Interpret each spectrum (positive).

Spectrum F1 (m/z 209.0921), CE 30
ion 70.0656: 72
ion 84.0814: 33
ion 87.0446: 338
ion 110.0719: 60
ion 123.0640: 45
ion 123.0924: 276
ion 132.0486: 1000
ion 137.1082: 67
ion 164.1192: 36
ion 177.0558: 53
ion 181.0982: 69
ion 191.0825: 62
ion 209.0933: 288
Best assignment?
Best ion formula, uncertain: C10H13N2O3+. This scan alone may not settle the call.

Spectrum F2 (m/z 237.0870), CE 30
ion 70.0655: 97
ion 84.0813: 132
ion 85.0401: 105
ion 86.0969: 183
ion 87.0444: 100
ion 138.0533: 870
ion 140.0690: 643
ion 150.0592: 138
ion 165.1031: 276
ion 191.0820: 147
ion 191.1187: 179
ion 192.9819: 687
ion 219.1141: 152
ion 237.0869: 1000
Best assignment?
Precursor loses CH2O2 to 191.0820. Fragments with one fitting formula: 165.1031 C9H13N2O+, 87.0444 C4H7O2+, 86.0969 C5H12N+, 85.0401 C3H5N2O+, 84.0813 C5H10N+, 70.0655 C4H8N+. Possible markers: 86.0969 (leucine or isoleucine immonium), 84.0813 (lysine or pipecolate immonium). No confident formula. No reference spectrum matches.

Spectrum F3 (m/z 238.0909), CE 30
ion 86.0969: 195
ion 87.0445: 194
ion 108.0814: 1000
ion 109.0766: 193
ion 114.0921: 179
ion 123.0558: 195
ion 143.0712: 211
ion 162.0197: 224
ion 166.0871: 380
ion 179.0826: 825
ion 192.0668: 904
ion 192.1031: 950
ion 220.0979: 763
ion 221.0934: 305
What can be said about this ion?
Fragments with one fitting formula: 166.0871 C9H12NO2+, 114.0921 C6H12NO+, 108.0814 C7H10N+, 87.0445 C4H7O2+, 86.0969 C5H12N+. Possible markers: 86.0969 (leucine or isoleucine immonium). No confident formula. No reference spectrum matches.

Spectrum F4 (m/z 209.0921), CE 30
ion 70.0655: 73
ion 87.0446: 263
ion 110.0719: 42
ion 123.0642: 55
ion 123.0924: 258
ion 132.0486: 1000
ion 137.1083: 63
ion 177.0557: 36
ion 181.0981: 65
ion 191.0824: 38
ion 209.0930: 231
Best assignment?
Best ion formula, uncertain: C10H13N2O3+.

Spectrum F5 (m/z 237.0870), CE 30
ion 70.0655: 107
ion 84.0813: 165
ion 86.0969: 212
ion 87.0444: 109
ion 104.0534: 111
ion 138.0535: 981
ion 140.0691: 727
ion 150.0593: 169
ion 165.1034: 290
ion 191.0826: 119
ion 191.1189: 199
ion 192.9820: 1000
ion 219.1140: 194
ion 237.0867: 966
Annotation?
Precursor loses CH2O2 to 191.0826. Fragments with one fitting formula: 165.1034 C9H13N2O+, 87.0444 C4H7O2+, 86.0969 C5H12N+, 84.0813 C5H10N+, 70.0655 C4H8N+. Possible markers: 86.0969 (leucine or isoleucine immonium), 84.0813 (lysine or pipecolate immonium). No confident formula. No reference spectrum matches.

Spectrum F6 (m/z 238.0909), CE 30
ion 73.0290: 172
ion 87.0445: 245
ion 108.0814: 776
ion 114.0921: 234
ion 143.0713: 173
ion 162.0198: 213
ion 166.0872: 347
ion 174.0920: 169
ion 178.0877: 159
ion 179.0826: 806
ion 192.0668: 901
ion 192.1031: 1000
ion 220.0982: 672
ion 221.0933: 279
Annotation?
Fragments with one fitting formula: 174.0920 C11H12NO+, 166.0872 C9H12NO2+, 114.0921 C6H12NO+, 108.0814 C7H10N+, 87.0445 C4H7O2+, 73.0290 C3H5O2+. No confident formula. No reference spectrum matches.

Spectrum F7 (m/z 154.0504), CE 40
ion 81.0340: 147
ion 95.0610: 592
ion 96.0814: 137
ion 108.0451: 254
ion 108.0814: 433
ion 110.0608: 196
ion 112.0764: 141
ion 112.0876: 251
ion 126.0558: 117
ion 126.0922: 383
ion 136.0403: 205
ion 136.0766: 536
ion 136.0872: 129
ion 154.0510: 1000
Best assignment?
Ion C7H8NO3+, likely [M+H]+ of C7H7NO3; structure open.

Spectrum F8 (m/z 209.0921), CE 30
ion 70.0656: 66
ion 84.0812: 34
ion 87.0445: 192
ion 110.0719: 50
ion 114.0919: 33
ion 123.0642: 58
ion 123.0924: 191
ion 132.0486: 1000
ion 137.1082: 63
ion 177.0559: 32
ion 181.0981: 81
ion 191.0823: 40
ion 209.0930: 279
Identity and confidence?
Best ion formula, uncertain: C10H13N2O3+. This scan alone may not settle the call.

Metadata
MS platform: Thermo Orbitrap Exploris 480
Sample: material: feces; extract: 50% methanol, C18 solid phase extraction; clinical group: healthy control; sample source: Fecal sample; chromatography: Reversed phase; CORTECS UPLC T3 (50 x 2.1mm, 1.6um); condition: Control
Dataset: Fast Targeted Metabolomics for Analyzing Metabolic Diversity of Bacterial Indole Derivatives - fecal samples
